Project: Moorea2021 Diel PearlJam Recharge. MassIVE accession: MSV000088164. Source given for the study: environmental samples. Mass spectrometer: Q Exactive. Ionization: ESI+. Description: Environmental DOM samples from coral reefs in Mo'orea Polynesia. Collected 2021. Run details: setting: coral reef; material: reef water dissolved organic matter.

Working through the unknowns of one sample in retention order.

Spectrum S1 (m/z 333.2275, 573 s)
215.1280 / 1.00 C11H19O4+, 98.9843 / 0.61, 259.1545 / 0.30 C13H23O5+ loss of C4H10O, 199.1332 / 0.12 C11H19O3+, 125.0962 / 0.11 C8H13O+
97.1015 / 0.11 C7H13+, 315.1912 / 0.11, 129.0912 / 0.10 C7H13O2+, 107.0858 / 0.09 C8H11+, 95.0857 / 0.09 C7H11+
109.1012 / 0.08 C8H13+, 176.9891 / 0.08, 105.0337 / 0.07 C7H5O+, 297.1852 / 0.07, 119.0858 / 0.07 C9H11+
93.0701 / 0.06 C7H9+, 269.1902 / 0.06, 83.0858 / 0.06 C6H11+, 135.0806 / 0.06 C9H11O+, 133.1014 / 0.06 C10H13+
287.2009 / 0.05, 145.1016 / 0.05 C11H13+, 173.1327 / 0.05 C13H17+, 109.0650 / 0.05 C7H9O+, 85.0651 / 0.05 C5H9O+
81.0702 / 0.05 C6H9+, 95.0493 / 0.05 C6H7O+, 187.0969 / 0.05 C9H15O4+, 161.0961 / 0.05 C11H13O+, 99.0446 / 0.04 C5H7O2+
123.0806 / 0.04 C8H11O+, 151.0755 / 0.04 C9H11O2+, 159.1174 / 0.04 C12H15+, 105.0699 / 0.04 C8H9+, 121.1012 / 0.04 C9H13+
131.0857 / 0.04 C10H11+
Result: C17H33O6+; most likely C17H32O6 as [M+H]+. No structure assigned. (p = 0.75)

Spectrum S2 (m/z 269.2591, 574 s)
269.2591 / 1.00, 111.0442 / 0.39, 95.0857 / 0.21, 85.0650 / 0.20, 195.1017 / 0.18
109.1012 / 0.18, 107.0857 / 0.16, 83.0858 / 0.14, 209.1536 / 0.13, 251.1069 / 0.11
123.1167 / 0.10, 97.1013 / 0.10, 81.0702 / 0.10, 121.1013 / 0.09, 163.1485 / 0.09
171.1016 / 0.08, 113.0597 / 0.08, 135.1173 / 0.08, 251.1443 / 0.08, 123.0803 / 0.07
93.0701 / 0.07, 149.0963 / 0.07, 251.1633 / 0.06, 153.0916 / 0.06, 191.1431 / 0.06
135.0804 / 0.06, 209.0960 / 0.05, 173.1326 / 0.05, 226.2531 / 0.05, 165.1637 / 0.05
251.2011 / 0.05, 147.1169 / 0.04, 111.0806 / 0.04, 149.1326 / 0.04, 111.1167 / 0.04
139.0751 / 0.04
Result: Precursor loses HNCO to 226.2531. Small ions: 165.1637 C12H21+, 123.1167 C9H15+, 111.1167 C8H15+, 111.0806 C7H11O+, 109.1012 C8H13+, 97.1013 C7H13+, 95.0857 C7H11+, 85.0650 C5H9O+, 83.0858 C6H11+, 81.0702 C6H9+.

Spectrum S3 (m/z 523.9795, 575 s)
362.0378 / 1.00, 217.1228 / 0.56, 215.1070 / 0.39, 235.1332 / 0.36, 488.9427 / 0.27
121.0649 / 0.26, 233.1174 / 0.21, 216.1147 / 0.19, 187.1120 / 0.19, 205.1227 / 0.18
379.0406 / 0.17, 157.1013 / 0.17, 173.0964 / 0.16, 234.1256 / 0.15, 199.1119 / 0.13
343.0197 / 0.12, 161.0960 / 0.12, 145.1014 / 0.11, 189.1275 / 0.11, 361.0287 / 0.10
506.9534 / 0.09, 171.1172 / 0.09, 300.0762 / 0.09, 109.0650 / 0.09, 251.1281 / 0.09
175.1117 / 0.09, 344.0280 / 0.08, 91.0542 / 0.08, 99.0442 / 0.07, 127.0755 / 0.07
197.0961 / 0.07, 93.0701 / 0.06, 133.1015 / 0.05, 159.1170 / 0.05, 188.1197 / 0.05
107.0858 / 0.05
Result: Precursor loses H2O + NH3 to 488.9427. Small ions: 171.1172 C13H15+, 157.1013 C12H13+, 145.1014 C11H13+, 133.1015 C10H13+, 127.0755 C7H11O2+, 121.0649 C8H9O+, 109.0650 C7H9O+, 99.0442 C5H7O2+, 93.0701 C7H9+, 91.0542 C7H7+. Ranked ion formulas (unconfirmed): C16H19BrN3O8S2+ 0.38.

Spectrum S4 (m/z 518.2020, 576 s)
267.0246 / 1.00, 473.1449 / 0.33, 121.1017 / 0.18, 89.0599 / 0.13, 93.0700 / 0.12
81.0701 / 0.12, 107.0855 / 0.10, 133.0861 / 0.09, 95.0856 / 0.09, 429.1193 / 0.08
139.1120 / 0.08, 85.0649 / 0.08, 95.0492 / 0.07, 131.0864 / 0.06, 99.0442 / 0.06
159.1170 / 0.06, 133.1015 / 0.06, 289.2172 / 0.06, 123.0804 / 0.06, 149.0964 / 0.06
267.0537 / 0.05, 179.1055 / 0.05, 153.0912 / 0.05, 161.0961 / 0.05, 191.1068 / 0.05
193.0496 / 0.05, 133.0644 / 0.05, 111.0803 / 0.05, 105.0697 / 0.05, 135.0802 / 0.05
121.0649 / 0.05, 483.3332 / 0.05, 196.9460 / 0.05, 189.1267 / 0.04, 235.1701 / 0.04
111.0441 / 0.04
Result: Precursor loses C2H7N to 473.1449. Small ions: 159.1170 C12H15+, 149.0964 C10H13O+, 139.1120 C9H15O+, 133.1015 C10H13+, 133.0861 C6H13O3+, 123.0804 C8H11O+, 121.1017 C9H13+, 107.0855 C8H11+, 99.0442 C5H7O2+, 95.0856 C7H11+, 95.0492 C6H7O+, 93.0700 C7H9+, 89.0599 C4H9O2+, 85.0649 C5H9O+, 81.0701 C6H9+.

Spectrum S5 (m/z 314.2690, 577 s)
269.2678 / 1.00, 279.2322 / 0.96 C18H31O2+ loss of H2O + NH3, 139.0753 / 0.65 C8H11O2+, 95.0857 / 0.64 C7H11+, 81.0702 / 0.56 C6H9+
123.1170 / 0.51 C9H15+, 279.1963 / 0.50, 109.1014 / 0.49 C8H13+, 107.0857 / 0.47 C8H11+, 135.1172 / 0.46 C10H15+
265.1811 / 0.46, 261.1855 / 0.45, 93.0701 / 0.40 C7H9+, 297.2053 / 0.40, 296.2605 / 0.40
187.1331 / 0.40 C10H19O3+, 261.2209 / 0.38 C18H29O+ loss of 2 H2O + NH3, 121.1014 / 0.36 C9H13+, 133.1013 / 0.29 C10H13+, 127.0755 / 0.29 C7H11O2+
170.1182 / 0.28 C9H16NO2+, 151.1117 / 0.26 C10H15O+, 135.0805 / 0.26 C9H11O+, 219.1755 / 0.26 C15H23O+ loss of C3H13NO2, 153.0915 / 0.25 C9H13O2+
163.1120 / 0.25 C11H15O+, 125.0960 / 0.24 C8H13O+, 123.0804 / 0.24 C8H11O+, 83.0858 / 0.24 C6H11+, 127.1117 / 0.23 C8H15O+
187.1120 / 0.23, 169.1235 / 0.21, 247.1691 / 0.20, 268.2651 / 0.20, 95.0494 / 0.20 C6H7O+
137.0963 / 0.20 C9H13O+
Result: Ion formula probably C18H36NO3+. (p = 0.87)

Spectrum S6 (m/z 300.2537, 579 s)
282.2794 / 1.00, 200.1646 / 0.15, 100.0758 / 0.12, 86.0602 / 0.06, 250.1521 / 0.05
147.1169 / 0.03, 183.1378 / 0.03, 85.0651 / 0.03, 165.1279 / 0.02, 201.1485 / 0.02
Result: Ion formula probably C17H34NO3+. Much of the strong signal is not assigned to this ion.

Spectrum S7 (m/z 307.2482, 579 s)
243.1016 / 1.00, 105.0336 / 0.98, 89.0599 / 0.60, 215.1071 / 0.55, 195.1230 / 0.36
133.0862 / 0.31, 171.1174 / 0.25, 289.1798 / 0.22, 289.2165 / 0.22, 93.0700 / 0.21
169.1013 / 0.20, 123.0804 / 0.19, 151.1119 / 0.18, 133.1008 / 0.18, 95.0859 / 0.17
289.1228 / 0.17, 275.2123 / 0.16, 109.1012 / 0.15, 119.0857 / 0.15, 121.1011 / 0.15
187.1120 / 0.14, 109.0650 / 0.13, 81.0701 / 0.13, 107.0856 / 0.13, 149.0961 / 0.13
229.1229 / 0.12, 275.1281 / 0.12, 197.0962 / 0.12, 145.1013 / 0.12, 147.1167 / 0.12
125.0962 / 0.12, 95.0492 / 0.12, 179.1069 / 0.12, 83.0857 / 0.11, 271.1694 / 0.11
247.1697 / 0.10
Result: C16H35O5+; most likely C16H34O5 as [M+H]+. No structure assigned.

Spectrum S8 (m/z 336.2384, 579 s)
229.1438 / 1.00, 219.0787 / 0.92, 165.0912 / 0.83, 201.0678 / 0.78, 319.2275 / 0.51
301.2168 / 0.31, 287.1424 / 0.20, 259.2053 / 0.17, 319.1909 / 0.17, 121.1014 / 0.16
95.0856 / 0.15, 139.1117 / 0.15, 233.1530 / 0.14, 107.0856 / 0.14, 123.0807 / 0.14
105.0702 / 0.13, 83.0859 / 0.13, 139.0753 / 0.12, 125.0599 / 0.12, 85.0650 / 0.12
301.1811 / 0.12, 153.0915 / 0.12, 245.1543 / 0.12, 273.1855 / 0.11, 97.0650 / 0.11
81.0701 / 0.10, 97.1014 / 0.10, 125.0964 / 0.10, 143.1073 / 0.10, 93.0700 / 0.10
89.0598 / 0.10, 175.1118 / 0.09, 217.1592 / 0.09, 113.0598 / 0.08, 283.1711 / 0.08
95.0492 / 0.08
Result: Ion formula C16H34NO6+; adduct and structure open. This scan alone may not settle the call. Much of the strong signal is not assigned to this ion.
